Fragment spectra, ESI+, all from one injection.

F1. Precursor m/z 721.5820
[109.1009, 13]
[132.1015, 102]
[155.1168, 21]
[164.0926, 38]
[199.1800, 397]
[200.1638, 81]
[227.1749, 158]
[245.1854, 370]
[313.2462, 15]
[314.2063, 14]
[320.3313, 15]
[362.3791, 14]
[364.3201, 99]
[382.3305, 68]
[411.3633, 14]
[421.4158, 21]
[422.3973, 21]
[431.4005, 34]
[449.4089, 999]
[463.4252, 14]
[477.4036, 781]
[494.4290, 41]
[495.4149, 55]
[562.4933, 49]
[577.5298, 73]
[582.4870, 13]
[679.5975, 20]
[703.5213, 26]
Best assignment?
Tentative formulas, best first: C39H82N2O7P+ 0.33. By mass alone: 132.1015 C6H14NO2+. RT = 990 s

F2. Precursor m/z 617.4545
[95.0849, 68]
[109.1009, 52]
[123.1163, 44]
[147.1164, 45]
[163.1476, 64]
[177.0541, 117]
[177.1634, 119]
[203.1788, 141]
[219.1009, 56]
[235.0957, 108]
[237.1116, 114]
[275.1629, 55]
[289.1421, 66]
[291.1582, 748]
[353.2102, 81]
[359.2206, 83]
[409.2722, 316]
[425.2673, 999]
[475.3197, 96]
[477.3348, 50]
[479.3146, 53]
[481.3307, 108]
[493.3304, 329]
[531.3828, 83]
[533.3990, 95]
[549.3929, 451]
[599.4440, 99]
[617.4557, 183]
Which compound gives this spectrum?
Tentative formulas, best first: C41H61O4+ 0.89. Top candidate: [M+H]+ of C41H60O4. Under C41H61O4+: assigned ions: 549.3929 C36H53O4+, 493.3304 C32H45O4+, 425.2673 C27H37O4+, 291.1582 C17H23O4+. Precursor loses C5H8 to 549.3929. RT = 992 s

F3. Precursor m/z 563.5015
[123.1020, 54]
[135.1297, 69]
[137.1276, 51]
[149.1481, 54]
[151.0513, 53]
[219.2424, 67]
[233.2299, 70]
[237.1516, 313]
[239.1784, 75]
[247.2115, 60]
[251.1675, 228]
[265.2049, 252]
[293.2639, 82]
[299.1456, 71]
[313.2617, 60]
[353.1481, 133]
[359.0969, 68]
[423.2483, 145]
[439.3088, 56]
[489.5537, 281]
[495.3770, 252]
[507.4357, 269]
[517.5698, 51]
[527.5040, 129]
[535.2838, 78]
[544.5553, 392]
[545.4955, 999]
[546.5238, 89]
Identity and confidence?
Best ion formula, uncertain: C36H67O4+. RT = 993 s

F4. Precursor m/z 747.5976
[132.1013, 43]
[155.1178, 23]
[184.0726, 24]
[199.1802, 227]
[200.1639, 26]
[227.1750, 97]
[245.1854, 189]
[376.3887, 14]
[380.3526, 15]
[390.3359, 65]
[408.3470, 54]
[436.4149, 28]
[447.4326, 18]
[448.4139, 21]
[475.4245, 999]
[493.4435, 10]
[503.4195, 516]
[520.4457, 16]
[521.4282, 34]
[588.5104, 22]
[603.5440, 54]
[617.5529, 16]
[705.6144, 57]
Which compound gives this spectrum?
Tentative formulas, best first: C41H84N2O7P+ 0.67. Top candidate: [M+H]+ of C41H83N2O7P. Under C41H84N2O7P+: fragment formulas: 503.4195 C29H60O4P+, 475.4245 C28H60O3P+, 390.3359 C25H44NO2+, 245.1854 C12H25N2O3+, 227.1750 C12H23N2O2+, 199.1802 C11H23N2O+. RT = 995 s

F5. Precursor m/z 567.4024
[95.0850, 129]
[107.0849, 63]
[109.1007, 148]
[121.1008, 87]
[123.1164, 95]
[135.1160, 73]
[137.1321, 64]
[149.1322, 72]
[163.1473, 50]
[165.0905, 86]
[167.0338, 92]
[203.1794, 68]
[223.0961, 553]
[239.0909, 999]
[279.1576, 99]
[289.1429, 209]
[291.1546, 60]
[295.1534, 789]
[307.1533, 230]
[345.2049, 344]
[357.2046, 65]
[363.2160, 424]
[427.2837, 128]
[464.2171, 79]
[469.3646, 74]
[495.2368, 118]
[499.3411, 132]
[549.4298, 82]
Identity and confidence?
[M+H]+ of C36H54O5; a weak lead is Furoadhyperforin B, CCC(C)C(=O)C12C(=O)C3=C(OC(C(C)(C)O)C3)C(CC=C(C)C)(CC(CC=C(C)C)C1(C)CCC=C(C)C)C2=O or something close to it. Class: Prenol lipids. Confidence 0.52. RT = 996 s

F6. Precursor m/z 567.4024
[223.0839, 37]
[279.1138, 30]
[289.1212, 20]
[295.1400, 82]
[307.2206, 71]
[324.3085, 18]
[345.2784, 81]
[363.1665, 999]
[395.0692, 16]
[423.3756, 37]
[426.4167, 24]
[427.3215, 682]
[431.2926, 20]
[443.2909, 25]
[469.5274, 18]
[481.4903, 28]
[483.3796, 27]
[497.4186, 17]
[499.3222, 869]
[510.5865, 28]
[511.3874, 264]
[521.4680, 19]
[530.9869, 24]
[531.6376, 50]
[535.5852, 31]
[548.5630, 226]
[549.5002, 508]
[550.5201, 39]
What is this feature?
The ion is C36H55O5+. This scan alone may not settle the call. Some main peaks are unassigned, so the spectrum may be mixed. RT = 997 s

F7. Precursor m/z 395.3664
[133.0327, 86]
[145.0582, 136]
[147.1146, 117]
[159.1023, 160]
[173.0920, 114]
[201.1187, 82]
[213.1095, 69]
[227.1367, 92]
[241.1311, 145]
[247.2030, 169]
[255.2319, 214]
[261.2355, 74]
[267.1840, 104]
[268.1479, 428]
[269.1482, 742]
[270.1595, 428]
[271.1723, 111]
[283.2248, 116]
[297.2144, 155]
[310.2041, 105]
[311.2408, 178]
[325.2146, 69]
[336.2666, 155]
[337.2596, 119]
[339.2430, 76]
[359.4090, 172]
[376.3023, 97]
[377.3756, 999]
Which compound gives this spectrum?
Best ion formula, uncertain: C29H47+. This scan alone may not settle the call. Some main peaks are unassigned, so the spectrum may be mixed. RT = 997 s

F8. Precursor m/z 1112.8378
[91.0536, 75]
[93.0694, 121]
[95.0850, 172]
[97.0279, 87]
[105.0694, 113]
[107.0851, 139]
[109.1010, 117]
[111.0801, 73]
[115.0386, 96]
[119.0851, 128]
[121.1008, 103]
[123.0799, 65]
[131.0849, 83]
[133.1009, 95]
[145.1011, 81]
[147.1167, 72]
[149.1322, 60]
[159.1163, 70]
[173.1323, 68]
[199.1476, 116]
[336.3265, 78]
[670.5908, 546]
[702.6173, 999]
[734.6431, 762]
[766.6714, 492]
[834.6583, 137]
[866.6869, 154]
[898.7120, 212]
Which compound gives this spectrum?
By mass alone: 121.1008 C9H13+, 119.0851 C9H11+, 115.0386 C5H7O3+, 109.1010 C8H13+, 107.0851 C8H11+, 105.0694 C8H9+, 95.0850 C7H11+, 93.0694 C7H9+. RT = 997 s

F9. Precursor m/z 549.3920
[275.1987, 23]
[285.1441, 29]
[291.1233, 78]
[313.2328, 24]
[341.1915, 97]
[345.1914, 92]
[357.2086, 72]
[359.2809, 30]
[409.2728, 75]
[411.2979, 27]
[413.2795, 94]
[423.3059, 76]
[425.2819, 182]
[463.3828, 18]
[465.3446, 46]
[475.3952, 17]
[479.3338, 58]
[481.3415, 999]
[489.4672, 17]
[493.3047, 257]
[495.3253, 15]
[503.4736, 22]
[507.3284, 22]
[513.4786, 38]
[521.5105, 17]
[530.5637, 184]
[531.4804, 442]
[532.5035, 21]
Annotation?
Best ion formula, uncertain: C36H53O4+. This scan alone may not settle the call. Some main peaks are unassigned, so the spectrum may be mixed. RT = 998 s

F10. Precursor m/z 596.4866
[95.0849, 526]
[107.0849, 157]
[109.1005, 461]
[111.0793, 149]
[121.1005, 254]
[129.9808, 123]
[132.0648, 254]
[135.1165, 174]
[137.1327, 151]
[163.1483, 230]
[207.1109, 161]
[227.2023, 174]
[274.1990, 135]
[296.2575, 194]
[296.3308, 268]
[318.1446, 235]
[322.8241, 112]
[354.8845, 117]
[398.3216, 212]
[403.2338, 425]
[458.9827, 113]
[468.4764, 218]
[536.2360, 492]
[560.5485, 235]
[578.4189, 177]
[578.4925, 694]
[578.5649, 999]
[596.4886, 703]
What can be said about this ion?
Fragments: 468.4764 C30H62NO2+, 296.3308 C20H42N+, 163.1483 C12H19+, 121.1005 C9H13+, 109.1005 C8H13+, 95.0849 C7H11+. Best ion formula, uncertain: C35H66NO6+. RT = 999 s

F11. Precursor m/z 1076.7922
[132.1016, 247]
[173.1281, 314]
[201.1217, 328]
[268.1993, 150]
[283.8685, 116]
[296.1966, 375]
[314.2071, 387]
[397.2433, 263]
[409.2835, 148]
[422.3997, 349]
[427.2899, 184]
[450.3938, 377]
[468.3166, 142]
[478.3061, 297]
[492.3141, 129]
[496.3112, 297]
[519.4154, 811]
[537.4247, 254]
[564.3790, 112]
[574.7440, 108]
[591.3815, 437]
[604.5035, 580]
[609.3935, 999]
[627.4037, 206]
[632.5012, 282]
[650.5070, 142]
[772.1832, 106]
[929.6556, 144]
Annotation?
By mass alone: 173.1281 C8H17N2O2+, 132.1016 C6H14NO2+. RT = 999 s

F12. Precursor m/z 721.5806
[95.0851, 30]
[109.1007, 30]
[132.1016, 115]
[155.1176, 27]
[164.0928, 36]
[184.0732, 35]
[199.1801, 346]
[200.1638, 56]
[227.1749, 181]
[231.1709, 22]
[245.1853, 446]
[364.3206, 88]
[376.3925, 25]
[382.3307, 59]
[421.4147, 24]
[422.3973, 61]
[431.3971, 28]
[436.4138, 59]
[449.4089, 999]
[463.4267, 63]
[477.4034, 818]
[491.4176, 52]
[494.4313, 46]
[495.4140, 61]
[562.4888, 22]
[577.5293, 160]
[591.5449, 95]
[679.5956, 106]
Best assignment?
Tentative formulas, best first: C39H82N2O7P+ 0.10. By mass alone: 132.1016 C6H14NO2+. RT = 1000 s

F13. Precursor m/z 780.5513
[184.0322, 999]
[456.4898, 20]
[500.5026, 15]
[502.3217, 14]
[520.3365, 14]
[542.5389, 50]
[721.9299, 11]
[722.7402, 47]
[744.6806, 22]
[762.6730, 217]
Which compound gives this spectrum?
Best ion formula, uncertain: C44H79NO8P+. RT = 1003 s

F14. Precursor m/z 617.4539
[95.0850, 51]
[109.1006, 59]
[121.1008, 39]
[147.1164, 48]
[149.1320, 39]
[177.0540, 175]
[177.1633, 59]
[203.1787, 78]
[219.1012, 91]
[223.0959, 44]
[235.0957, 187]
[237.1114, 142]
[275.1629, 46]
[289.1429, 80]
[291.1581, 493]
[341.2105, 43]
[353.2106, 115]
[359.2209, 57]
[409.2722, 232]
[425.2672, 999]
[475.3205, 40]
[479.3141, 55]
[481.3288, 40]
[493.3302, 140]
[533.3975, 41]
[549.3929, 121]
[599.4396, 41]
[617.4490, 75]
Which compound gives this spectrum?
Tentative formulas, best first: C41H61O4+ 0.89. Top candidate: [M+H]+ of C41H60O4. Under C41H61O4+: main product ions: 425.2672 C27H37O4+, 409.2722 C27H37O3+, 291.1581 C17H23O4+. Precursor loses C5H8 to 549.3929. RT = 1003 s

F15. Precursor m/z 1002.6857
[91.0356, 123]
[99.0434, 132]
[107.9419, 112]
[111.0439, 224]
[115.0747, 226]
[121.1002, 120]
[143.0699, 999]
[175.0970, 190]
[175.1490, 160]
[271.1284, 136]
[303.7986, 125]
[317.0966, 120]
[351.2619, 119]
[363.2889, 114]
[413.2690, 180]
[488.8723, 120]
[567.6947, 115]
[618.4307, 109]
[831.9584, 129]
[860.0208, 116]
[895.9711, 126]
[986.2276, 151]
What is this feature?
By mass alone: 143.0699 C7H11O3+, 121.1002 C9H13+, 115.0747 C6H11O2+, 111.0439 C6H7O2+. RT = 1004 s

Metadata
Source given for the study: soil microbial community
Mass spectrometer: LTQ Orbitrap Velos Pro
This injection: treatment: rewetting with water to 19% gravimetric water; material: arid grassland soil; time: 20 min after wet-up; method: LC-MS/MS positive mode, reversed-phase lipidomics
Data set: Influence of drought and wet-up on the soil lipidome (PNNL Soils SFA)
